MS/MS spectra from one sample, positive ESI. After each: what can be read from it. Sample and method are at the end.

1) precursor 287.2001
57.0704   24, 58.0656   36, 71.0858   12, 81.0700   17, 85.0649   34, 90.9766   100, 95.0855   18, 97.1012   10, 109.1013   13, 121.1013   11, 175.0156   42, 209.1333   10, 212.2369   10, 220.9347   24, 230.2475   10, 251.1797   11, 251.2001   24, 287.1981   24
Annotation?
Precursor loses 2 H2O to 251.1797. Small ions: 121.1013 C9H13+, 109.1013 C8H13+, 97.1012 C7H13+, 95.0855 C7H11+, 85.0649 C5H9O+, 81.0700 C6H9+, 71.0858 C5H11+, 58.0656 C3H8N+, 57.0704 C4H9+. No formula scored well. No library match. RT 321 s.

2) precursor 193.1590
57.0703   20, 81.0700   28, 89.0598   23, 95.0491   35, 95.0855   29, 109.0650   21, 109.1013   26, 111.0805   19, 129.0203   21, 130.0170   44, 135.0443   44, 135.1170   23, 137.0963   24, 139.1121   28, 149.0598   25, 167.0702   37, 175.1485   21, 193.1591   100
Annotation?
Tentative composition C13H21O+. RT 322 s.
Fragment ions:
  57.0703 C4H9+ (C9H12O lost)
  81.0700 C6H9+ (C7H12O lost)
  95.0491 C6H7O+ (C7H14 lost)
  95.0855 C7H11+ (C6H10O lost)
  109.0650 C7H9O+ (C6H12 lost)
  109.1013 C8H13+ (C5H8O lost)
  111.0805 C7H11O+ (C6H10 lost)
  135.1170 C10H15+ (C3H6O lost)
  137.0963 C9H13O+ (C4H8 lost)
  139.1121 C9H15O+ (C4H6 lost)
  175.1485 C13H19+ (H2O lost)
  193.1591 C13H21O+ precursor
Ranked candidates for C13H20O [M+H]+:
  Damascone, CC=CC(=O)C1=C(C)CCCC1(C)C: 0.25
  pseudoionone, CC(=O)C=CC=C(C)CCC=C(C)C: 0.10
  1-(2,6,6-trimethylcyclohex-3-en-1-yl)but-2-en-1-one, CC=CC(=O)C1C(C)C=CCC1(C)C: 0.09
  something else: 0.56

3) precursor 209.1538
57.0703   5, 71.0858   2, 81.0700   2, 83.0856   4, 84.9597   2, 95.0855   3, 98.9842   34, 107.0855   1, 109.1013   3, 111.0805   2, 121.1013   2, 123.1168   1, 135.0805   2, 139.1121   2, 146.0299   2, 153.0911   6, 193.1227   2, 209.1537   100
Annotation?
Tentative composition C13H21O2+. RT 322 s.

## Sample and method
Acquired on: Q Exactive
Run type: blank
Project: Schizophrenia and aging study
